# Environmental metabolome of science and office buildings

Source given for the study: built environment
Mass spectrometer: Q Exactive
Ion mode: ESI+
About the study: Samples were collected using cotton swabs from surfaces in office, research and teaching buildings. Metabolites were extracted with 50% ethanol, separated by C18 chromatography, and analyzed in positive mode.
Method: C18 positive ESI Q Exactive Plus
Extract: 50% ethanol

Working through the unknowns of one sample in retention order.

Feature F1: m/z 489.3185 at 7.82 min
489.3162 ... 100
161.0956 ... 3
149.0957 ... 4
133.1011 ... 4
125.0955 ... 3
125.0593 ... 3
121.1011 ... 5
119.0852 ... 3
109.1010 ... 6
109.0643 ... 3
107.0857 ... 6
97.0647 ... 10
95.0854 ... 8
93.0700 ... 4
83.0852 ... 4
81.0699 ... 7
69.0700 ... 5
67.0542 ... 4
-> By mass alone: 149.0957 C10H13O+, 133.1011 C10H13+, 125.0593 C7H9O2+, 119.0852 C9H11+, 109.1010 C8H13+, 109.0643 C7H9O+, 107.0857 C8H11+, 97.0647 C6H9O+, 95.0854 C7H11+, 93.0700 C7H9+, 83.0852 C6H11+, 81.0699 C6H9+, 69.0700 C5H9+, 67.0542 C5H7+. Tentative formulas, best first: C27H46NaO6+ 0.22.

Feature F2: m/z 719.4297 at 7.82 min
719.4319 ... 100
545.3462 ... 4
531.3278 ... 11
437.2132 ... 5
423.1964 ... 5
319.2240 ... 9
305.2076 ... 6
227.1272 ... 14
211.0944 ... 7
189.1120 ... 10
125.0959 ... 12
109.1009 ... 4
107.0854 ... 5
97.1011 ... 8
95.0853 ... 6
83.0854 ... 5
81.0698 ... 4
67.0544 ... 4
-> By mass alone: 109.1009 C8H13+, 107.0854 C8H11+, 97.1011 C7H13+, 95.0853 C7H11+, 83.0854 C6H11+, 81.0698 C6H9+, 67.0544 C5H7+.

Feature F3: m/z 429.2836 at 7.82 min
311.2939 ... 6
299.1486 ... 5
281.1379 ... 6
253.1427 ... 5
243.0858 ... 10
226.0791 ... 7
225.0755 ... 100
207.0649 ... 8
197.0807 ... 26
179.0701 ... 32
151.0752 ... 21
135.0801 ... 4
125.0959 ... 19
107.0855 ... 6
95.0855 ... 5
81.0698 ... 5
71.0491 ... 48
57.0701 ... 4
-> Ion C23H41O7+, likely [M+H]+ of C23H40O7; structure open.
Assigned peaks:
311.2939: C20H39O2+
299.1486: C15H23O6+
253.1427: C14H21O4+
243.0858: C11H15O6+
225.0755: C11H13O5+
207.0649: C11H11O4+
197.0807: C10H13O4+
179.0701: C10H11O3+
151.0752: C9H11O2+
135.0801: C9H11O+
107.0855: C8H11+
95.0855: C7H11+
81.0698: C6H9+
71.0491: C4H7O+
57.0701: C4H9+

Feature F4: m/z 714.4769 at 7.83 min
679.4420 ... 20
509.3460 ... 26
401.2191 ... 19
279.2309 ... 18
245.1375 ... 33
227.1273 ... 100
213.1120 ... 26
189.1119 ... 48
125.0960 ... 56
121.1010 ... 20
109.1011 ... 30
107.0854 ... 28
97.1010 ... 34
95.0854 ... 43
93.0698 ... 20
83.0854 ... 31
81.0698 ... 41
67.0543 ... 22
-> Tentative composition C38H68NO11+.
Assigned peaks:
679.4420: C38H63O10+ (H2O + NH3 lost)
509.3460: C29H49O7+
279.2309: C18H31O2+
245.1375: C12H21O5+
227.1273: C12H19O4+
213.1120: C11H17O4+
189.1119: C9H17O4+
109.1011: C8H13+
107.0854: C8H11+
97.1010: C7H13+
95.0854: C7H11+
93.0698: C7H9+
83.0854: C6H11+
81.0698: C6H9+
67.0543: C5H7+

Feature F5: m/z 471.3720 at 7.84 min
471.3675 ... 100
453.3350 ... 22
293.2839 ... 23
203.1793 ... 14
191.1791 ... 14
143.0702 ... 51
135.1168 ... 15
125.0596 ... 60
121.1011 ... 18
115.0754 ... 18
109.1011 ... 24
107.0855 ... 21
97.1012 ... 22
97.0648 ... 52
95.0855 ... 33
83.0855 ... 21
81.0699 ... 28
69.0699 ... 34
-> By mass alone: 143.0702 C7H11O3+, 135.1168 C10H15+, 125.0596 C7H9O2+, 115.0754 C6H11O2+, 109.1011 C8H13+, 107.0855 C8H11+, 97.1012 C7H13+, 97.0648 C6H9O+, 95.0855 C7H11+, 83.0855 C6H11+, 81.0699 C6H9+, 69.0699 C5H9+.

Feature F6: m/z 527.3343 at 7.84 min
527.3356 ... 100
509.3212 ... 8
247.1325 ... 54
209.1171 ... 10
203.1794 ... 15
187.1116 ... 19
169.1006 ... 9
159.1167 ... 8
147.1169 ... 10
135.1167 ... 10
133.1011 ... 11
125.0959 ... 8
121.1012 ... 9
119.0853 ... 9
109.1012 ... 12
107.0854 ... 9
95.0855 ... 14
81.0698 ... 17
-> Tentative composition C32H47O6+.
Assigned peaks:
527.3356: precursor
247.1325: C15H19O3+
209.1171: C12H17O3+
203.1794: C15H23+
187.1116: C13H15O+
169.1006: C13H13+
159.1167: C12H15+
147.1169: C11H15+
135.1167: C10H15+
133.1011: C10H13+
119.0853: C9H11+
109.1012: C8H13+
107.0854: C8H11+
95.0855: C7H11+
81.0698: C6H9+

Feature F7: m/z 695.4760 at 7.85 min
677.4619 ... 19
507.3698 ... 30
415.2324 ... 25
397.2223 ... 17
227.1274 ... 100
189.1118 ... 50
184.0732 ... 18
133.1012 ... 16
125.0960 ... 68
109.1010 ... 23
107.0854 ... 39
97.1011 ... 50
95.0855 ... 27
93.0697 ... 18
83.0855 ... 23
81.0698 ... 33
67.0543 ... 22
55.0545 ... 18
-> By mass alone: 133.1012 C10H13+, 109.1010 C8H13+, 107.0854 C8H11+, 97.1011 C7H13+, 95.0855 C7H11+, 93.0697 C7H9+, 83.0855 C6H11+, 81.0698 C6H9+, 67.0543 C5H7+, 55.0545 C4H7+.

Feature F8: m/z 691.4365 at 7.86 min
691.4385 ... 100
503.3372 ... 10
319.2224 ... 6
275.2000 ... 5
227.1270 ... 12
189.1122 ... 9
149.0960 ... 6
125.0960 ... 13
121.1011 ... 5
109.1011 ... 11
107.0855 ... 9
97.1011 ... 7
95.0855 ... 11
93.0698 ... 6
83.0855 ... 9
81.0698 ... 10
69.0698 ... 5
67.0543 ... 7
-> By mass alone: 149.0960 C10H13O+, 109.1011 C8H13+, 107.0855 C8H11+, 97.1011 C7H13+, 95.0855 C7H11+, 93.0698 C7H9+, 83.0855 C6H11+, 81.0698 C6H9+, 69.0698 C5H9+, 67.0543 C5H7+. Tentative formulas, best first: C34H63N2O12+ 0.29.

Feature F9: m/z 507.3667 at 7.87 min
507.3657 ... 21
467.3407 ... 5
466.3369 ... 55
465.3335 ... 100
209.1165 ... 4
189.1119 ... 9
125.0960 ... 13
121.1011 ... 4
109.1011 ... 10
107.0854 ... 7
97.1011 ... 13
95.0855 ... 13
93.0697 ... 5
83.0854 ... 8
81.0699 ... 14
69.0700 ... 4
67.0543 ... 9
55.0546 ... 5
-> Tentative composition C30H51O6+. This scan alone may not settle the call. Much of the strong signal is not assigned to this ion.

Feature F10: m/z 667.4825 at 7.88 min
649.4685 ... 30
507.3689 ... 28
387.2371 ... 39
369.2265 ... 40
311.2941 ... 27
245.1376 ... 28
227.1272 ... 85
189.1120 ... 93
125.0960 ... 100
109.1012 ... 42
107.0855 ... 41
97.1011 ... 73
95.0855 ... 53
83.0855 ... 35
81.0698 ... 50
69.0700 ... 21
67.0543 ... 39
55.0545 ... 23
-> By mass alone: 109.1012 C8H13+, 107.0855 C8H11+, 97.1011 C7H13+, 95.0855 C7H11+, 83.0855 C6H11+, 81.0698 C6H9+, 69.0700 C5H9+, 67.0543 C5H7+, 55.0545 C4H7+. Tentative formulas, best first: C37H68N2O6P+ 0.08.

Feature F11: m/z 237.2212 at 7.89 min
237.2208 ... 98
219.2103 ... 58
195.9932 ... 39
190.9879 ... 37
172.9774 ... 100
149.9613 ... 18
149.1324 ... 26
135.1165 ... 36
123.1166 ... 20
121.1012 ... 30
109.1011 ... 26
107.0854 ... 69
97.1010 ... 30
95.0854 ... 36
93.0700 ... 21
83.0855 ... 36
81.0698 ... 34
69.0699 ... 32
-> Composition C16H29O+; not identified further.
Assigned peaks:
237.2208: precursor
219.2103: C16H27+ (H2O lost)
149.1324: C11H17+ (C5H12O lost)
135.1165: C10H15+
123.1166: C9H15+
109.1011: C8H13+
107.0854: C8H11+
97.1010: C7H13+
95.0854: C7H11+
93.0700: C7H9+
83.0855: C6H11+
81.0698: C6H9+
69.0699: C5H9+

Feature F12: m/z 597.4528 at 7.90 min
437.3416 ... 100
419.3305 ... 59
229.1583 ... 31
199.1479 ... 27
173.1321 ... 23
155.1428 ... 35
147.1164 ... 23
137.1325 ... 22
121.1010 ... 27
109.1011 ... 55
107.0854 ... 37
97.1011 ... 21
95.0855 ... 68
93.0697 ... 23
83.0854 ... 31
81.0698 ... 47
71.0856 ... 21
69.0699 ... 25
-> By mass alone: 173.1321 C13H17+, 155.1428 C10H19O+, 147.1164 C11H15+, 137.1325 C10H17+, 109.1011 C8H13+, 107.0854 C8H11+, 97.1011 C7H13+, 95.0855 C7H11+, 93.0697 C7H9+, 83.0854 C6H11+, 81.0698 C6H9+, 71.0856 C5H11+, 69.0699 C5H9+.

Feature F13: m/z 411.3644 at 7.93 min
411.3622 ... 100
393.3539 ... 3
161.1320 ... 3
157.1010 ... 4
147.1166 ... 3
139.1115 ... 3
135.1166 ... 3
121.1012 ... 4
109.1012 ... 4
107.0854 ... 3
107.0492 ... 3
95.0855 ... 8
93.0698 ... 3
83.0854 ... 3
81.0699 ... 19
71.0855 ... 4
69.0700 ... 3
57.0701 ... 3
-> Losses from the precursor: H2O to 393.3539. By mass alone: 161.1320 C12H17+, 157.1010 C12H13+, 147.1166 C11H15+, 139.1115 C9H15O+, 135.1166 C10H15+, 109.1012 C8H13+, 107.0854 C8H11+, 107.0492 C7H7O+, 95.0855 C7H11+, 93.0698 C7H9+, 83.0854 C6H11+, 81.0699 C6H9+, 71.0855 C5H11+, 69.0700 C5H9+, 57.0701 C4H9+. Tentative formulas, best first: C26H51OS+ 0.36.

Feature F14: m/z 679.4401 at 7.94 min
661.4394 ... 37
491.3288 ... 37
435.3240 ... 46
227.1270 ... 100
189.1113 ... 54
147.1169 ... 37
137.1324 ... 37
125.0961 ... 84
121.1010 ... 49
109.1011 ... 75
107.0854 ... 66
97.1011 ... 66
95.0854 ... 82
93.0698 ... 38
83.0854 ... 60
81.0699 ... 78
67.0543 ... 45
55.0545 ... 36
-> Tentative composition C33H68KO11+. Another ion of the same compound would help confirm this.
Assigned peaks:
227.1270: C12H19O4+
189.1113: C9H17O4+
147.1169: C11H15+
137.1324: C10H17+
109.1011: C8H13+
107.0854: C8H11+
97.1011: C7H13+
95.0854: C7H11+
93.0698: C7H9+
83.0854: C6H11+
81.0699: C6H9+
67.0543: C5H7+
55.0545: C4H7+

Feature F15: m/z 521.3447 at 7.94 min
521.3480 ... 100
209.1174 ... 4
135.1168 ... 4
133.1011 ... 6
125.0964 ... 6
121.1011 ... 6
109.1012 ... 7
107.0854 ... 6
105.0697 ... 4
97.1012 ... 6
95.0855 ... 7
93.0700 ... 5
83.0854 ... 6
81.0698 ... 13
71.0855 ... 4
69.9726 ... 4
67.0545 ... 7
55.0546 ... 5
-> By mass alone: 135.1168 C10H15+, 133.1011 C10H13+, 109.1012 C8H13+, 107.0854 C8H11+, 105.0697 C8H9+, 97.1012 C7H13+, 95.0855 C7H11+, 93.0700 C7H9+, 83.0854 C6H11+, 81.0698 C6H9+, 71.0855 C5H11+, 67.0545 C5H7+, 55.0546 C4H7+. Tentative formulas, best first: C28H50NaO7+ 0.34; C34H49O2S+ 0.29.
